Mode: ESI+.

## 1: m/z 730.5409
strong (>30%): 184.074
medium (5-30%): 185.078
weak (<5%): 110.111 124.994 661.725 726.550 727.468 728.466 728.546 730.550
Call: Likely formula C40H76NO8P ([M+H]+, ion C40H77NO8P+). Class: Glycerophospholipids. RT 2706 s.

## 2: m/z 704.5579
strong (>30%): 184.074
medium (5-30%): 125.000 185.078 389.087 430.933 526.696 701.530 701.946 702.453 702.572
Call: Likely the lipid PC O-31:1 (C39H78NO7P, [M+H]+). RT 2746 s.
Peaks: m/z 125.000 C2H6O4P+

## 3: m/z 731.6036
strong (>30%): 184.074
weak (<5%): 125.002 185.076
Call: The ion is C41H84N2O6P+. A better scan would help confirm this. RT 2751 s.
Peaks: m/z 184.074 C5H15NO4P+

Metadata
Species: Homo sapiens
Instrument: maXis
Study design: Metabolomics of human cystic fibrosis lung tissue samples analysed by mass spectrometry.
Material: lung tissue
Clinical group: cystic fibrosis
Method: maXis instrument
Title: CysticFibrosis LungTissue
Accession: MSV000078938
